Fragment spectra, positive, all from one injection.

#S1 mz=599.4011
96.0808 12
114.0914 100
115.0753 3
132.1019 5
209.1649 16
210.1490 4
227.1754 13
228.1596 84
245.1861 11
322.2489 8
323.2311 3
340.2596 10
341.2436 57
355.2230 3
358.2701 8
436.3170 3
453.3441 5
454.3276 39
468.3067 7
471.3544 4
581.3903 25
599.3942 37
[M+H]+ of C30H54N4O8; best candidate, uncertain: O=C(O)CCCCCNC(=O)CCCCCNC(=O)CCCCCNC(=O)CCCCCNC(=O)CCCCC(=O)O. Class: Fatty Acyls. Retention 5.2 min.
Assigned peaks: 599.3942 C30H55N4O8+ precursor | 581.3903 C30H53N4O7+ (H2O lost) | 471.3544 C24H47N4O5+ (C6H8O3 lost) | 468.3067 C24H42N3O6+ (C6H13NO2 lost) | 454.3276 C24H44N3O5+ (C6H11NO3 lost) | 453.3441 C24H45N4O4+ (C6H10O4 lost) | 358.2701 C18H36N3O4+ | 341.2436 C18H33N2O4+ | 340.2596 C18H34N3O3+ | 322.2489 C18H32N3O2+ | 245.1861 C12H25N2O3+ | 228.1596 C12H22NO3+ | 227.1754 C12H23N2O2+ | 209.1649 C12H21N2O+ | 132.1019 C6H14NO2+ | 114.0914 C6H12NO+ | 96.0808 C6H10N+
Chance of each structure for C30H54N4O8 [M+H]+: O=C(O)CCCCCNC(=O)CCCCCNC(=O)CCCCCNC(=O)CCCCCNC(=O)CCCCC(=O)O: 52% | none of these: 48%

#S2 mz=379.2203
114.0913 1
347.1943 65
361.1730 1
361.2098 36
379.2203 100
Tentative composition C18H32N2NaO5+. Retention 5.2 min.
Assigned peaks: 379.2203 C18H32N2NaO5+ precursor | 361.2098 C18H30N2NaO4+ (H2O lost) | 347.1943 C17H28N2NaO4+ (CH4O lost)

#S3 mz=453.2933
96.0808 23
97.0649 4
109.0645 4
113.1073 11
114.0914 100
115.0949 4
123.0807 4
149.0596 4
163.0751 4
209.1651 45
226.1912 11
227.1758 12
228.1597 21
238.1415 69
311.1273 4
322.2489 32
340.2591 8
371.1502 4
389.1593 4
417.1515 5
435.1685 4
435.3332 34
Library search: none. No formula scored well. Small ions: 114.0914 C6H12NO+, 113.1073 C6H13N2+, 96.0808 C6H10N+. Retention 5.2 min.

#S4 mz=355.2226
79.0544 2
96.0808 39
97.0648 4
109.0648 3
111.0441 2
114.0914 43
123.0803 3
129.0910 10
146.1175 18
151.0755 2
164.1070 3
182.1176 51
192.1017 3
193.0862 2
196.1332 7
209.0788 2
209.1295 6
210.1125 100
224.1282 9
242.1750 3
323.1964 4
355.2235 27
C18H31N2O5+; most likely C18H30N2O5 as [M+H]+. No structure assigned. This scan alone may not settle the call. Retention 5.2 min.
Assigned peaks: 355.2235 C18H31N2O5+ precursor | 224.1282 C12H18NO3+ (C6H13NO2 lost) | 210.1125 C11H16NO3+ (C7H15NO2 lost) | 196.1332 C11H18NO2+ (C7H13NO3 lost) | 182.1176 C10H16NO2+ (C8H15NO3 lost) | 146.1175 C7H16NO2+ | 129.0910 C7H13O2+ | 114.0914 C6H12NO+ | 96.0808 C6H10N+

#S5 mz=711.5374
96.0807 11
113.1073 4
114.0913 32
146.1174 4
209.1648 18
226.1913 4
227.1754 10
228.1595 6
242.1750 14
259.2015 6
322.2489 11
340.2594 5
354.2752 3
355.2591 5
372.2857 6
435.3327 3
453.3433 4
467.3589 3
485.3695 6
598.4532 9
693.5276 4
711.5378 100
C37H71N6O7+; most likely C37H70N6O7 as [M+H]+. No structure assigned. Retention 5.3 min.
Assigned peaks: 711.5378 C37H71N6O7+ precursor | 693.5276 C37H69N6O6+ (H2O lost) | 598.4532 C31H60N5O6+ (C6H11NO lost) | 485.3695 C25H49N4O5+ | 467.3589 C25H47N4O4+ | 453.3433 C24H45N4O4+ | 372.2857 C19H38N3O4+ | 355.2591 C19H35N2O4+ | 354.2752 C19H36N3O3+ | 340.2594 C18H34N3O3+ | 322.2489 C18H32N3O2+ | 259.2015 C13H27N2O3+ | 242.1750 C13H24NO3+ | 228.1595 C12H22NO3+ | 227.1754 C12H23N2O2+ | 226.1913 C12H24N3O+ | 209.1648 C12H21N2O+ | 146.1174 C7H16NO2+ | 114.0913 C6H12NO+ | 113.1073 C6H13N2+ | 96.0807 C6H10N+
Chance of each structure for C37H70N6O7 [M+H]+: COC(=O)CCCCCNC(=O)CCCCCNC(=O)CCCCCNC(=O)CCCCCNC(=O)CCCCCNC(=O)CCCCCN (in silico): 17% | none of these: 83%

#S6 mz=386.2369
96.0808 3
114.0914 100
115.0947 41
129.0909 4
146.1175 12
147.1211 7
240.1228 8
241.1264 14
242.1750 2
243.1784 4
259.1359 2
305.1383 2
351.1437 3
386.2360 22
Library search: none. No formula scored well. Small ions: 146.1175 C7H16NO2+, 114.0914 C6H12NO+. Retention 5.4 min.

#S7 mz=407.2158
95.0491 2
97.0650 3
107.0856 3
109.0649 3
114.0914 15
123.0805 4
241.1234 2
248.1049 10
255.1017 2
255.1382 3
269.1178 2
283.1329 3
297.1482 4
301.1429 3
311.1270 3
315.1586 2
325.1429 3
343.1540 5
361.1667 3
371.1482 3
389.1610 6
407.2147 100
Tentative composition C19H32N2NaO6+. Another ion of the same compound would help confirm this. Retention 5.4 min.
Assigned peaks: 407.2147 C19H32N2NaO6+ precursor | 315.1586 C19H23O4+ (H9N2NaO2 lost) | 301.1429 C18H21O4+ (CH11N2NaO2 lost) | 283.1329 C18H19O3+ (CH13N2NaO3 lost) | 269.1178 C17H17O3+ (C2H15N2NaO3 lost) | 255.1382 C17H19O2+ (C2H13N2NaO4 lost) | 255.1017 C16H15O3+ (C3H17N2NaO3 lost) | 114.0914 C6H12NO+ | 109.0649 C7H9O+ | 107.0856 C8H11+ | 97.0650 C6H9O+ | 95.0491 C6H7O+

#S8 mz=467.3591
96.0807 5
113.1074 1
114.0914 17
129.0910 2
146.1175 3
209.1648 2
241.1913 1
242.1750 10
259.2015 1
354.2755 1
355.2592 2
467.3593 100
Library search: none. Ranked ion formulas (unconfirmed): C25H47N4O4+ (score 0.82, explains 100%). Top candidate: [M+H]+ of C25H46N4O4. Assuming C25H47N4O4+: main product ions: 355.2592 C19H35N2O4+, 354.2755 C19H36N3O3+, 259.2015 C13H27N2O3+, 242.1750 C13H24NO3+, 209.1648 C12H21N2O+, 146.1175 C7H16NO2+, 129.0910 C7H13O2+, 114.0914 C6H12NO+, 96.0807 C6H10N+. Retention 5.5 min.

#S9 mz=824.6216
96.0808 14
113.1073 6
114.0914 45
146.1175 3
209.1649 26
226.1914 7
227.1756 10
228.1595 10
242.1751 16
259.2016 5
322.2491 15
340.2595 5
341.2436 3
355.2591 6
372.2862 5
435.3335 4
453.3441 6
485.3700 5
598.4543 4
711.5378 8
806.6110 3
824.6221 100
Tentative composition C43H82N7O8+. Retention 5.5 min.
Assigned peaks: 824.6221 C43H82N7O8+ precursor | 806.6110 C43H80N7O7+ (H2O lost) | 711.5378 C37H71N6O7+ (C6H11NO lost) | 598.4543 C31H60N5O6+ | 485.3700 C25H49N4O5+ | 453.3441 C24H45N4O4+ | 435.3335 C24H43N4O3+ | 355.2591 C19H35N2O4+ | 341.2436 C18H33N2O4+ | 340.2595 C18H34N3O3+ | 322.2491 C18H32N3O2+ | 259.2016 C13H27N2O3+ | 242.1751 C13H24NO3+ | 228.1595 C12H22NO3+ | 227.1756 C12H23N2O2+ | 226.1914 C12H24N3O+ | 209.1649 C12H21N2O+ | 146.1175 C7H16NO2+ | 114.0914 C6H12NO+ | 113.1073 C6H13N2+ | 96.0808 C6H10N+
Chance of each structure for C43H81N7O8 [M+H]+: COC(=O)CCCCCNC(=O)CCCCCNC(=O)CCCCCNC(=O)CCCCCNC(=O)CCCCCNC(=O)CCCCCNC(=O)CCCCCN (in silico): 10% | none of these: 90%

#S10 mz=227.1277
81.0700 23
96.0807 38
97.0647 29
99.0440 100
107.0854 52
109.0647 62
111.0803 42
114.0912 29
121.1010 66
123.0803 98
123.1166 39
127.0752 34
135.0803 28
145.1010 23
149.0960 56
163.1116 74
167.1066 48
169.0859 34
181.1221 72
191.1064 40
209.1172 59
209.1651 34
C12H19O4+; most likely C12H18O4 as [M+H]+. No structure assigned. Retention 5.9 min.
Assigned peaks: 209.1172 C12H17O3+ (H2O lost) | 191.1064 C12H15O2+ (2 H2O lost) | 181.1221 C11H17O2+ (CH2O2 lost) | 169.0859 C9H13O3+ (C3H6O lost) | 167.1066 C10H15O2+ (C2H4O2 lost) | 163.1116 C11H15O+ (CH2O2 + H2O lost) | 149.0960 C10H13O+ (C2H6O3 lost) | 145.1010 C11H13+ (CH6O4 lost) | 135.0803 C9H11O+ (C3H8O3 lost) | 127.0752 C7H11O2+ (C5H8O2 lost) | 123.1166 C9H15+ (C3H4O4 lost) | 111.0803 C7H11O+ (C5H8O3 lost) | 109.0647 C7H9O+ (C5H10O3 lost) | 107.0854 C8H11+ (C4H8O4 lost) | 99.0440 C5H7O2+ (C7H12O2 lost) | 97.0647 C6H9O+ (C6H10O3 lost) | 81.0700 C6H9+ (C6H10O4 lost)

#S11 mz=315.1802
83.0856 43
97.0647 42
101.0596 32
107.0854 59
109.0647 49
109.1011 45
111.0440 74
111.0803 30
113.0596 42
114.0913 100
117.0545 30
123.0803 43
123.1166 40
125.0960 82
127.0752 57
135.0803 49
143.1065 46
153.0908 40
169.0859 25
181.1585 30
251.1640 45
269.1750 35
C16H27O6+; most likely C16H26O6 as [M+H]+. No structure assigned. Retention 6.0 min.
Assigned peaks: 269.1750 C15H25O4+ (CH2O2 lost) | 251.1640 C15H23O3+ (CH2O2 + H2O lost) | 181.1585 C12H21O+ (C4H6O5 lost) | 169.0859 C9H13O3+ (C7H14O3 lost) | 153.0908 C9H13O2+ (C7H14O4 lost) | 143.1065 C8H15O2+ (C8H12O4 lost) | 135.0803 C9H11O+ (C7H16O5 lost) | 127.0752 C7H11O2+ (C9H16O4 lost) | 125.0960 C8H13O+ (C8H14O5 lost) | 123.1166 C9H15+ (C7H12O6 lost) | 117.0545 C5H9O3+ (C11H18O3 lost) | 113.0596 C6H9O2+ | 111.0803 C7H11O+ | 111.0440 C6H7O2+ | 109.1011 C8H13+ | 109.0647 C7H9O+ | 107.0854 C8H11+ | 101.0596 C5H9O2+ | 97.0647 C6H9O+ | 83.0856 C6H11+

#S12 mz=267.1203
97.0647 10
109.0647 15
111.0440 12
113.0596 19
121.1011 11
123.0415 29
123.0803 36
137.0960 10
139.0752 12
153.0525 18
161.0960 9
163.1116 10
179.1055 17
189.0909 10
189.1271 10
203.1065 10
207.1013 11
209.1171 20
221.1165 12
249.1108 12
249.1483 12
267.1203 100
Tentative composition C12H20NaO5+. Retention 6.0 min.
Assigned peaks: 267.1203 C12H20NaO5+ precursor | 209.1171 C12H17O3+ (H3NaO2 lost) | 207.1013 C12H15O3+ (H5NaO2 lost) | 189.0909 C12H13O2+ (H7NaO3 lost) | 163.1116 C11H15O+ (CH5NaO4 lost) | 161.0960 C11H13O+ (CH7NaO4 lost) | 153.0525 C6H10NaO3+ (C6H10O2 lost) | 139.0752 C8H11O2+ (C4H9NaO3 lost) | 123.0415 C5H8NaO2+ (C7H12O3 lost) | 113.0596 C6H9O2+ (C6H11NaO3 lost) | 111.0440 C6H7O2+ (C6H13NaO3 lost) | 109.0647 C7H9O+ (C5H11NaO4 lost) | 97.0647 C6H9O+ (C6H11NaO4 lost)

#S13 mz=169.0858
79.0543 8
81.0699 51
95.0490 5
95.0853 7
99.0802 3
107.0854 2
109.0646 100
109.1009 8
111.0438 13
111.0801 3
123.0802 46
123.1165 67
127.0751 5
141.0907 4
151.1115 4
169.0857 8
C9H13O3+; most likely C9H12O3 as [M+H]+. No structure assigned. Retention 6.1 min.
Assigned peaks: 169.0857 C9H13O3+ precursor | 141.0907 C8H13O2+ (CO lost) | 127.0751 C7H11O2+ (C2H2O lost) | 111.0438 C6H7O2+ (C3H6O lost) | 109.0646 C7H9O+ (C2H4O2 lost) | 95.0853 C7H11+ (C2H2O3 lost) | 95.0490 C6H7O+ (C3H6O2 lost) | 81.0699 C6H9+ (C3H4O3 lost) | 79.0543 C6H7+ (C3H6O3 lost)

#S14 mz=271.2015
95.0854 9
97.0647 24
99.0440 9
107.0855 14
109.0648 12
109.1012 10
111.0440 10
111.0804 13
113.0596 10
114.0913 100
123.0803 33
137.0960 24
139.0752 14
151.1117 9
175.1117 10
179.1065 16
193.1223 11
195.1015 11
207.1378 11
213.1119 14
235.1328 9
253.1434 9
Tentative composition C14H27N2O3+. Retention 6.1 min.
Assigned peaks: 207.1378 C13H19O2+ (CH8N2O lost) | 193.1223 C12H17O2+ (C2H10N2O lost) | 179.1065 C11H15O2+ (C3H12N2O lost) | 175.1117 C12H15O+ (C2H12N2O2 lost) | 151.1117 C10H15O+ (C4H12N2O2 lost) | 139.0752 C8H11O2+ (C6H16N2O lost) | 114.0913 C6H12NO+ (C8H15NO2 lost) | 113.0596 C6H9O2+ (C8H18N2O lost) | 111.0804 C7H11O+ (C7H16N2O2 lost) | 111.0440 C6H7O2+ (C8H20N2O lost) | 109.1012 C8H13+ (C6H14N2O3 lost) | 109.0648 C7H9O+ (C7H18N2O2 lost) | 107.0855 C8H11+ (C6H16N2O3 lost) | 99.0440 C5H7O2+ (C9H20N2O lost) | 97.0647 C6H9O+ (C8H18N2O2 lost) | 95.0854 C7H11+ (C7H16N2O3 lost)

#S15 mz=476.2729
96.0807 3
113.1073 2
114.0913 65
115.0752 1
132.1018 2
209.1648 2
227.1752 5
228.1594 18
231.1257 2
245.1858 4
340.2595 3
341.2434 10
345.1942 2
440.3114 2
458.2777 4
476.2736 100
Tentative composition C23H39N3NaO6+. Another ion of the same compound would help confirm this. Retention 6.1 min.
Assigned peaks: 476.2736 C23H39N3NaO6+ precursor | 341.2434 C18H33N2O4+ (C5H6NNaO2 lost) | 245.1858 C12H25N2O3+ | 228.1594 C12H22NO3+ | 227.1752 C12H23N2O2+ | 114.0913 C6H12NO+ | 96.0807 C6H10N+

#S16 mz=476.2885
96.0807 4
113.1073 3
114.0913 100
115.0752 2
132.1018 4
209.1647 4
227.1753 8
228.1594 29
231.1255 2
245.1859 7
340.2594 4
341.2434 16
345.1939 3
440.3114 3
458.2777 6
Tentative composition C23H43ClN3O5+. Retention 6.1 min.
Assigned peaks: 458.2777 C23H41ClN3O4+ (H2O lost) | 341.2434 C18H33N2O4+ (C5H10ClNO lost) | 245.1859 C12H25N2O3+ | 228.1594 C12H22NO3+ | 227.1753 C12H23N2O2+ | 114.0913 C6H12NO+
Chance of each structure for C23H42ClN3O5 [M+H]+: O=C(O)CCCCCNC(=O)CCCCCNC(=O)CCCCCNC(=O)CCCCCl (in silico): 15% | none of these: 85%

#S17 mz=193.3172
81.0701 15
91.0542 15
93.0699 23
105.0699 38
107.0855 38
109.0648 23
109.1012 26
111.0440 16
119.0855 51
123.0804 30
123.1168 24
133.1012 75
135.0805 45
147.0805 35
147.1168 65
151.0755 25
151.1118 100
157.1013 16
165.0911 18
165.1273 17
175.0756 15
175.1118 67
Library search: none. No formula scored well. Retention 6.2 min.

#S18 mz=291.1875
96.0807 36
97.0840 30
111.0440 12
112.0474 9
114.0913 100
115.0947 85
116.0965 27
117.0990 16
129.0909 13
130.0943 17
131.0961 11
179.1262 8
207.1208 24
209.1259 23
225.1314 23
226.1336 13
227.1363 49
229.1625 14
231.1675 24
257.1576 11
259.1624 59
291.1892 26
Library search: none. No formula scored well. Neutral losses: CH4O to 259.1624, C2H4O2 to 231.1675. Small ions: 96.0807 C6H10N+. Retention 6.2 min.

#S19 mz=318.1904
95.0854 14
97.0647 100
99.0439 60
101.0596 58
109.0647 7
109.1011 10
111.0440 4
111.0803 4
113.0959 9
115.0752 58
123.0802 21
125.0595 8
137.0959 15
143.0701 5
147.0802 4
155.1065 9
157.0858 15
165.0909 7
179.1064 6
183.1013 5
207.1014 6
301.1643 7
C15H28NO6+; most likely C15H24O6 as [M+NH4]+. No structure assigned. Retention 6.2 min.
Assigned peaks: 301.1643 C15H25O6+ (NH3 lost) | 207.1014 C12H15O3+ (C3H13NO3 lost) | 183.1013 C10H15O3+ (C5H13NO3 lost) | 165.0909 C10H13O2+ (C5H15NO4 lost) | 157.0858 C8H13O3+ (C7H15NO3 lost) | 155.1065 C9H15O2+ (C6H13NO4 lost) | 143.0701 C7H11O3+ (C8H17NO3 lost) | 125.0595 C7H9O2+ (C8H19NO4 lost) | 115.0752 C6H11O2+ | 113.0959 C7H13O+ | 111.0440 C6H7O2+ | 109.1011 C8H13+ | 109.0647 C7H9O+ | 101.0596 C5H9O2+ | 99.0439 C5H7O2+ | 97.0647 C6H9O+ | 95.0854 C7H11+
Chance of each structure for C15H24O6 [M+NH4]+: CC=COC1C(C2COC(C)(C)O2)OC2OC(C)(C)OC21: 11% | none of these: 89%

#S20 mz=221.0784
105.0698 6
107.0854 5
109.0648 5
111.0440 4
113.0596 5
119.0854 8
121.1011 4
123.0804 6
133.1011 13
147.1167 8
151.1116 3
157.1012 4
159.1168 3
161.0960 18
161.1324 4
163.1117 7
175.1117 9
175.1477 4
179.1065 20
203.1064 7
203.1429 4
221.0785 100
C10H14NaO4+; most likely C10H14O4 as [M+Na]+. No structure assigned. Retention 6.3 min.

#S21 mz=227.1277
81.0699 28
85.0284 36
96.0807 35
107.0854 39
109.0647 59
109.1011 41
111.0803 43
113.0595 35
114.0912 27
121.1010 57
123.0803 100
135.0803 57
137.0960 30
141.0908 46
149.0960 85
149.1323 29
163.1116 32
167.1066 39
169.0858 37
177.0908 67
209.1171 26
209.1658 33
C12H19O4+; most likely C12H18O4 as [M+H]+. No structure assigned. Retention 6.4 min.
Assigned peaks: 209.1171 C12H17O3+ (H2O lost) | 177.0908 C11H13O2+ (CH6O2 lost) | 169.0858 C9H13O3+ (C3H6O lost) | 167.1066 C10H15O2+ (C2H4O2 lost) | 163.1116 C11H15O+ (CH2O2 + H2O lost) | 149.1323 C11H17+ (CH2O4 lost) | 149.0960 C10H13O+ (C2H6O3 lost) | 141.0908 C8H13O2+ (C4H6O2 lost) | 135.0803 C9H11O+ (C3H8O3 lost) | 113.0595 C6H9O2+ (C6H10O2 lost) | 111.0803 C7H11O+ (C5H8O3 lost) | 109.1011 C8H13+ (C4H6O4 lost) | 109.0647 C7H9O+ (C5H10O3 lost) | 107.0854 C8H11+ (C4H8O4 lost) | 85.0284 C4H5O2+ (C8H14O2 lost) | 81.0699 C6H9+ (C6H10O4 lost)

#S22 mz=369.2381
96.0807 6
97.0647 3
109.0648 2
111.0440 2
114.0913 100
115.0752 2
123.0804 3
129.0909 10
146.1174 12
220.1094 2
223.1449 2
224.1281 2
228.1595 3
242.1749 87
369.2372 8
Tentative composition C19H33N2O5+. Retention 6.4 min.
Assigned peaks: 369.2372 C19H33N2O5+ precursor | 242.1749 C13H24NO3+ (C6H9NO2 lost) | 146.1174 C7H16NO2+ | 129.0909 C7H13O2+ | 114.0913 C6H12NO+ | 96.0807 C6H10N+

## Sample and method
Source given for the study: environmental samples
Acquired on: Q Exactive
Material: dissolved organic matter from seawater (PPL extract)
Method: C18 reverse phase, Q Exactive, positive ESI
Extract: solid phase extraction (PPL), methanol
Title: Lab ETNP 2017 and 2018
